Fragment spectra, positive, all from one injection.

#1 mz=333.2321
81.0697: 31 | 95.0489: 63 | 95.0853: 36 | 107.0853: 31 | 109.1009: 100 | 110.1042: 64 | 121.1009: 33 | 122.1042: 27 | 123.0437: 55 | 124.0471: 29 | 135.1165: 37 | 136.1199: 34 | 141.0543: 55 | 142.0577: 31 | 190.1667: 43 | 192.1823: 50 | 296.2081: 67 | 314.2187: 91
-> Small ions: 135.1165 C10H15+, 123.0437 C7H7O2+, 121.1009 C9H13+, 109.1009 C8H13+, 107.0853 C8H11+, 95.0853 C7H11+, 95.0489 C6H7O+, 81.0697 C6H9+. RT 7.0 min.

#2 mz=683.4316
95.0853: 1 [C7H11+] | 100.1118: 1 | 109.1010: 1 [C8H13+] | 123.0525: 1 | 228.1588: 1 | 349.1106: 1 [C12H22NaO10+] | 350.1149: 1 | 406.1756: 1 | 535.3665: 1 | 536.3560: 1 | 553.3616: 1 | 554.3626: 7 | 555.3658: 3 | 597.3229: 3 [C29H50NaO11+] | 637.3997: 2 | 638.4018: 1 | 665.3935: 1 | 683.4294: 100 [C35H64NaO11+ precursor]
-> Tentatively CCCCCCCCCc1ccc(OCCOCCOCCOCCOCCOCCOCCOCCOCCOCCO)cc1 or a related isomer (C35H64O11, [M+Na]+). This ion alone may not settle the call. RT 7.0 min.

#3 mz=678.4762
57.0700: 15 [C4H9+] | 71.0854: 36 [C5H11+] | 85.1010: 23 [C6H13+] | 87.0439: 20 [C4H7O2+] | 89.0595: 100 [C4H9O2+] | 121.0645: 14 [C8H9O+] | 130.0860: 5 | 131.0700: 9 [C6H11O3+] | 133.0856: 67 [C6H13O3+] | 147.0801: 8 [C10H11O+] | 165.0906: 9 [C10H13O2+] | 175.0963: 5 [C8H15O4+] | 177.1118: 22 [C8H17O4+] | 247.2050: 22 [C17H27O+] | 291.2310: 29 [C19H31O2+] | 335.2569: 6 [C21H35O3+] | 661.4500: 8 [C35H65O11+] | 678.4802: 6 [C35H68NO11+ precursor]
-> Tentatively CCCCCCCCCc1ccc(OCCOCCOCCOCCOCCOCCOCCOCCOCCOCCO)cc1 or a related isomer (C35H64O11, [M+NH4]+). Likely class: Phenol ethers. RT 7.0 min.
Candidates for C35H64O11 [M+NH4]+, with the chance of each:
  CCCCCCCCCc1ccc(OCCOCCOCCOCCOCCOCCOCCOCCOCCOCCO)cc1, p=18%
  CCCCCCC(C)(C)c1ccc(OCCOCCOCCOCCOCCOCCOCCOCCOCCOCCO)cc1, p=14%
  CC(C)CC(C)CC(C)c1ccc(OCCOCCOCCOCCOCCOCCOCCOCCOCCOCCO)cc1, p=6%
  none of these, p=62%

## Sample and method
Instrument: Q Exactive
Preparation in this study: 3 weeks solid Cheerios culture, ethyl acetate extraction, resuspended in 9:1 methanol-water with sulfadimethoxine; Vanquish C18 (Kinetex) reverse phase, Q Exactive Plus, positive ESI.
Sample: method: C18 reverse phase, positive ESI, Q Exactive; run type: pooled QC
Project: Chemical and Genetic Fungal Diversity
Repository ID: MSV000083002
